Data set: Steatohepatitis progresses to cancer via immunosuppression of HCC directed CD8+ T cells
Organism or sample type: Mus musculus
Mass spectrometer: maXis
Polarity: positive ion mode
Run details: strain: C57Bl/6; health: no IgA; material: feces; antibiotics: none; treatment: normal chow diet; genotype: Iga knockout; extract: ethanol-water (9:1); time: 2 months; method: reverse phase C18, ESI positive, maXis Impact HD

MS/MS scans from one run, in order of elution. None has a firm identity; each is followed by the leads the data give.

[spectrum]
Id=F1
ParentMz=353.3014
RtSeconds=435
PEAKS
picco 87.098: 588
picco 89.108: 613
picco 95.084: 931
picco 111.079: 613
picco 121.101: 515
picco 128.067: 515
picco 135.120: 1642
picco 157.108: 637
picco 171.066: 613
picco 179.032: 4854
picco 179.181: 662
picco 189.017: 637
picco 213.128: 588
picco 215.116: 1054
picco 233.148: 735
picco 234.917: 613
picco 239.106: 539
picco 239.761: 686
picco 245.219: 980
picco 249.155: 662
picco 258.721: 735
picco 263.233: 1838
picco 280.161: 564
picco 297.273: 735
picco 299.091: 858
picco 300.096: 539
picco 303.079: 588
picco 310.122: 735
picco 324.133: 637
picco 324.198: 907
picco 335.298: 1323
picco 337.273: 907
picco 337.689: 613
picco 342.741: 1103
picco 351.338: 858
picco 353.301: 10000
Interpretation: Small ions: 121.101 C9H13+, 89.108 C4H13N2+.

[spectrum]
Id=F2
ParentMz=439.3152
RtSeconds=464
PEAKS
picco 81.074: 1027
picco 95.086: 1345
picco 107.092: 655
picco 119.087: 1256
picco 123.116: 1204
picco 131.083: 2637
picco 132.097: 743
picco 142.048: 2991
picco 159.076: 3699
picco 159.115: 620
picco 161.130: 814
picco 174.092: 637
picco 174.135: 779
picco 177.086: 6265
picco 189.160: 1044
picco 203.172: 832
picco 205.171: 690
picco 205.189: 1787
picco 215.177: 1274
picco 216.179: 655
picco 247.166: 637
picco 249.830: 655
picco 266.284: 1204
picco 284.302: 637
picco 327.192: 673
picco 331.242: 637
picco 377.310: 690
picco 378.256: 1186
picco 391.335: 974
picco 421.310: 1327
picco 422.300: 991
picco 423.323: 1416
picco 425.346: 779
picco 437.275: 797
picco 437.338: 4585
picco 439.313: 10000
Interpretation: Small ions: 95.086 C7H11+.

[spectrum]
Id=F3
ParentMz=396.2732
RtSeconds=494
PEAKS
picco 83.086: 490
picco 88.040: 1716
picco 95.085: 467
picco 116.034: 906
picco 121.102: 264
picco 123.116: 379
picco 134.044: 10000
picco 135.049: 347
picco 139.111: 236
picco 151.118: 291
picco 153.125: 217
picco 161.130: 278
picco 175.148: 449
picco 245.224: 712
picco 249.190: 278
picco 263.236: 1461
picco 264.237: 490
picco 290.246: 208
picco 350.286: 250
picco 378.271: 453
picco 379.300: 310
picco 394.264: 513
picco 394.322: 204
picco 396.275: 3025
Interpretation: Tentatively the lipid FA 18:2 amide of aspartic acid (C22H37NO5, [M+H]+). Estimated probability 0.58.
Peak assignments: m/z 83.086 C6H11+; m/z 88.040 C3H6NO2+; m/z 95.085 C7H11+; m/z 116.034 C4H6NO3+; m/z 134.044 C4H8NO4+; m/z 175.148 C13H19+; m/z 245.224 C18H29+; m/z 263.236 C18H31O+; m/z 396.275 precursor

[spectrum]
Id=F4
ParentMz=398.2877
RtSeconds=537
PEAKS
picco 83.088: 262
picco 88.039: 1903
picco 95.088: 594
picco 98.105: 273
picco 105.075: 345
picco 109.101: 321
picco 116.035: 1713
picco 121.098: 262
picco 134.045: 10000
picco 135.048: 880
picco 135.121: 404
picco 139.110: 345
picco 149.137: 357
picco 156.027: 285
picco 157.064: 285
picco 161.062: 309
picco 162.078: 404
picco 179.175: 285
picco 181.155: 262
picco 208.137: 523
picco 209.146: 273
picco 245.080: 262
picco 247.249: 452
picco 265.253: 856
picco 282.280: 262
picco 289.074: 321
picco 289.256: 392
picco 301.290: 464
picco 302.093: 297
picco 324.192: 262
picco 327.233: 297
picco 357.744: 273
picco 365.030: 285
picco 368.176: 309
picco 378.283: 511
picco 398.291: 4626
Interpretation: Likely formula C22H39NO5 ([M+H]+, ion C22H40NO5+). This scan alone may not settle the call. Estimated probability 0.74.
Peak assignments: m/z 88.039 C3H6NO2+; m/z 116.035 C4H6NO3+; m/z 134.045 C4H8NO4+; m/z 265.253 C18H33O+; m/z 398.291 precursor

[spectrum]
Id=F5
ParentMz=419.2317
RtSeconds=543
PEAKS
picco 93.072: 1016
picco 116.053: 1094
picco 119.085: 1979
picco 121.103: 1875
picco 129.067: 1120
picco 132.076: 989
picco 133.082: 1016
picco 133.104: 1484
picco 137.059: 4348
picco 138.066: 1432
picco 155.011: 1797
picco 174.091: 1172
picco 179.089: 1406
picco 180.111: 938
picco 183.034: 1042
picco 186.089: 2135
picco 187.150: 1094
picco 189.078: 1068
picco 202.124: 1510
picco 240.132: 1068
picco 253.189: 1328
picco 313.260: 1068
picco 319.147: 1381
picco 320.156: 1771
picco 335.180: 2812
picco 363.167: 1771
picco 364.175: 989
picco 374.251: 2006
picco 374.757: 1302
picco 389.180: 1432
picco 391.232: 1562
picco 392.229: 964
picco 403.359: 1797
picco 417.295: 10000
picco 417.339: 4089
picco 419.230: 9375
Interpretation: Mass differences fit C4H8 to 363.167. Small ions: 119.085 C9H11+.

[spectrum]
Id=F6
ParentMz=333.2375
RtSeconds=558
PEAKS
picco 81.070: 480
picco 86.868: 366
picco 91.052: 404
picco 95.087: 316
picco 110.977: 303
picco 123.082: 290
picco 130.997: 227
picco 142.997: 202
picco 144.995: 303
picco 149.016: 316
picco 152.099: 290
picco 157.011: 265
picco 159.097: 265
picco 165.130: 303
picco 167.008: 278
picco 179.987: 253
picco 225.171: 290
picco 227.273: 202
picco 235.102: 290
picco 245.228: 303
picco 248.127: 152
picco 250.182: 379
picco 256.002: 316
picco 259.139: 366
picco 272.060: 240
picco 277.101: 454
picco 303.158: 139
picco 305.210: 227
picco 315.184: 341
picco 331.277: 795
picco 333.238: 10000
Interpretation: Small ions: 81.070 C6H9+.

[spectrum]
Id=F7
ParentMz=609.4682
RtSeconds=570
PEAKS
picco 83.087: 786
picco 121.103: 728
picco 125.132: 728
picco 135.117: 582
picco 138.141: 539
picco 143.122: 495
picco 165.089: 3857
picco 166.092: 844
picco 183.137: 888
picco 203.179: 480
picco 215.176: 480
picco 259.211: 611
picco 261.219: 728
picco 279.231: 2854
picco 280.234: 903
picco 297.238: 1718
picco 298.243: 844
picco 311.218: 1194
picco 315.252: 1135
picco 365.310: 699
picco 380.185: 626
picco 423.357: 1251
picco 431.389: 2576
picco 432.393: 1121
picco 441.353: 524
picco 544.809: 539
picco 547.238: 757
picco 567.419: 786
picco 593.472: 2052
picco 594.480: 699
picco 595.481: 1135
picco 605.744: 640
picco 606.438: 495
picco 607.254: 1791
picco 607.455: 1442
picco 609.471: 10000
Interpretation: Mass differences fit C3H6 to 567.419. Small ions: 135.117 C10H15+, 125.132 C9H17+.

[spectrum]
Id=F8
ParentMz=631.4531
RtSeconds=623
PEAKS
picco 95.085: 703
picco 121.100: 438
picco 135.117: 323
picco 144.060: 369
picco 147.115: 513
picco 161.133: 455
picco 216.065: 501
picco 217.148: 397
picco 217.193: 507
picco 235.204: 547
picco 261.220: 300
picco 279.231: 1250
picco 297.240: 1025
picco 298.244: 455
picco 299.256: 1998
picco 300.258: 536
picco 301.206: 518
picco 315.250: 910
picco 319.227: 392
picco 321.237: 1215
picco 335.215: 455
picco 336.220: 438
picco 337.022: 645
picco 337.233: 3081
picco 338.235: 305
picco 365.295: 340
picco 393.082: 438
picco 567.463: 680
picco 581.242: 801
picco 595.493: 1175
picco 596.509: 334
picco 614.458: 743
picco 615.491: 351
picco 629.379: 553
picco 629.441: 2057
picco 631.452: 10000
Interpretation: Best ion formula, uncertain: C38H63O7+. This scan alone may not settle the call.

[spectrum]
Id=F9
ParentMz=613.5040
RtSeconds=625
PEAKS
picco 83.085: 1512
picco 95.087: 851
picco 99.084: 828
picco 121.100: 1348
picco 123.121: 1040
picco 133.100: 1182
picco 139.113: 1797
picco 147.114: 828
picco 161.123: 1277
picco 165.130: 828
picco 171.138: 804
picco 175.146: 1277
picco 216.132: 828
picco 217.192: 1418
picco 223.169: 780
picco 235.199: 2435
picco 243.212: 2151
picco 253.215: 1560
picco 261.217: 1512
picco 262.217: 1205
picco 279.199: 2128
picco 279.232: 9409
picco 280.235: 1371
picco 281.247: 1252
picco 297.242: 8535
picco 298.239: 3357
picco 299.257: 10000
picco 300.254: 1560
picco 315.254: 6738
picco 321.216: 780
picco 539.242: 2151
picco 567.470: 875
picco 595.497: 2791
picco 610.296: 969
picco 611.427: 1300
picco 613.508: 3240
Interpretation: Best ion formula, uncertain: C36H69O7+.
Peak assignments: m/z 83.085 C6H11+; m/z 121.100 C9H13+; m/z 133.100 C10H13+; m/z 171.138 C10H19O2+; m/z 175.146 C13H19+; m/z 217.192 C16H25+; m/z 223.169 C14H23O2+; m/z 243.212 C18H27+; m/z 253.215 C16H29O2+; m/z 261.217 C18H29O+; m/z 279.232 C18H31O2+; m/z 281.247 C18H33O2+; m/z 297.242 C18H33O3+; m/z 299.257 C18H35O3+; m/z 315.254 C18H35O4+; m/z 613.508 precursor

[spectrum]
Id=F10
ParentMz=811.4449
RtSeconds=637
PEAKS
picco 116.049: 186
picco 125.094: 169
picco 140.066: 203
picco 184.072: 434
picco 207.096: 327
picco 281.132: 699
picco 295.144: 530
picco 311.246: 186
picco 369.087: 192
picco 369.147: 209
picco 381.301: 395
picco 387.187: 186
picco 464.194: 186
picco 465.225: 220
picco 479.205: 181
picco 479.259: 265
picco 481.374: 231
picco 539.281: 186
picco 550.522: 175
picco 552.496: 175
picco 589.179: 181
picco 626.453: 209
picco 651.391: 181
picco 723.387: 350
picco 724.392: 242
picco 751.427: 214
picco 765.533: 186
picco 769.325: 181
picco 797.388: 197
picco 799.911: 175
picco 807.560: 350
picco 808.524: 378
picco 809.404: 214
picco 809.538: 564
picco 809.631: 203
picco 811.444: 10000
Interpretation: Mass differences fit C2H4O2 to 751.427. Small ions: 116.049 C8H6N+.

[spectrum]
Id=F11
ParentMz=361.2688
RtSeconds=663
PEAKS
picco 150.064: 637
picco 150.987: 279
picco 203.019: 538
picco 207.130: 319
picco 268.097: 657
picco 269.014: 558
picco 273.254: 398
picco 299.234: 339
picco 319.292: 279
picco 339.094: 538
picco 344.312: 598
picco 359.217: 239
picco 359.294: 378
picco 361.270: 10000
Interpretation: Best ion formula, uncertain: C23H37O3+. Possibly formed in the source.

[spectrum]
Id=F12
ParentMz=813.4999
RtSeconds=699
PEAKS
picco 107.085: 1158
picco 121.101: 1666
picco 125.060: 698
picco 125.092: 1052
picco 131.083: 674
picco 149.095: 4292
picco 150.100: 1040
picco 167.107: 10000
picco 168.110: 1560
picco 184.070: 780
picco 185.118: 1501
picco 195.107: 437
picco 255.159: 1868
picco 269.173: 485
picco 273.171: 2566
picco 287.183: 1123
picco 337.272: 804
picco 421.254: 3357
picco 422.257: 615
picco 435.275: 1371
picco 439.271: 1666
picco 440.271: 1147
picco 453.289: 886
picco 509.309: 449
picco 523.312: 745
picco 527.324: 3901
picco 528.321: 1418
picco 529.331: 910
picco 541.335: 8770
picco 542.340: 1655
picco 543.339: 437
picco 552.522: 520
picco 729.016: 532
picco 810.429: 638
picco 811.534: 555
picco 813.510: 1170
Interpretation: Best ion formula, uncertain: C43H73O14+. Estimated probability 0.81.
Peak assignments: m/z 107.085 C8H11+; m/z 121.101 C9H13+; m/z 125.060 C7H9O2+; m/z 131.083 C10H11+; m/z 149.095 C10H13O+; m/z 167.107 C10H15O2+; m/z 255.159 C14H23O4+; m/z 269.173 C15H25O4+; m/z 273.171 C14H25O5+; m/z 287.183 C15H27O5+; m/z 337.272 C21H37O3+; m/z 435.275 C25H39O6+; m/z 439.271 C24H39O7+; m/z 509.309 C28H45O8+; m/z 523.312 C25H47O11+; m/z 527.324 C28H47O9+; m/z 541.335 C29H49O9+

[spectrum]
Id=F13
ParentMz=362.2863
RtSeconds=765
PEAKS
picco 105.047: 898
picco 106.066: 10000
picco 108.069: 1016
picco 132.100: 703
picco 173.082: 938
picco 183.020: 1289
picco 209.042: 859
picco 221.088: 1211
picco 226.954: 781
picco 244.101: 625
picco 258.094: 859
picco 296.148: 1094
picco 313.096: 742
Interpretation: Candidate ion formulas, none certain: C19H40NO5+ (34% of fragment height).

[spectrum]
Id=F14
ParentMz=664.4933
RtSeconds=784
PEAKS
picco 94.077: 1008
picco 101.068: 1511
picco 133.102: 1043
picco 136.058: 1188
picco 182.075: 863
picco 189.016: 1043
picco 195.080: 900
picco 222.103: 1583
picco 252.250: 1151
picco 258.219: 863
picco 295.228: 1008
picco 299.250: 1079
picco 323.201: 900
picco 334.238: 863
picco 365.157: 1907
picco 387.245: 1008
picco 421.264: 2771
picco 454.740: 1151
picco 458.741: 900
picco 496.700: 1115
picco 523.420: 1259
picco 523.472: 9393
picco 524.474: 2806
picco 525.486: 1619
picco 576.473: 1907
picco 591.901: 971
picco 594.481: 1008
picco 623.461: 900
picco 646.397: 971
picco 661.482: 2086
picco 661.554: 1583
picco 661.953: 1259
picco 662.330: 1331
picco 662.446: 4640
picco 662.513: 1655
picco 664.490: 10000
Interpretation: Best ion formula, uncertain: C35H71NO8P+. This scan alone may not settle the call.

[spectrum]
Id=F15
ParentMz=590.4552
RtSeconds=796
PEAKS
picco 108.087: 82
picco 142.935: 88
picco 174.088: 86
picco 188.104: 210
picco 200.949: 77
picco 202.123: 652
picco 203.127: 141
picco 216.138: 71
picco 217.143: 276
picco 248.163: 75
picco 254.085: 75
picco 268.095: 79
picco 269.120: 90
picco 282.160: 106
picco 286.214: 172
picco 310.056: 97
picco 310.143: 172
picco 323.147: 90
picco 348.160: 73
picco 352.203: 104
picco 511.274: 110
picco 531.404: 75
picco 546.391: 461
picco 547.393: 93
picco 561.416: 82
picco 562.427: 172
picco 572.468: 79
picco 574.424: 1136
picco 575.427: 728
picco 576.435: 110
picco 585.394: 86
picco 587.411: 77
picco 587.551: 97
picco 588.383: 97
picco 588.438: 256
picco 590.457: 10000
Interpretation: Candidate ion formulas, none certain: C32H65NO6P+ (86% of fragment height). Mass differences fit C2H4 to 562.427.
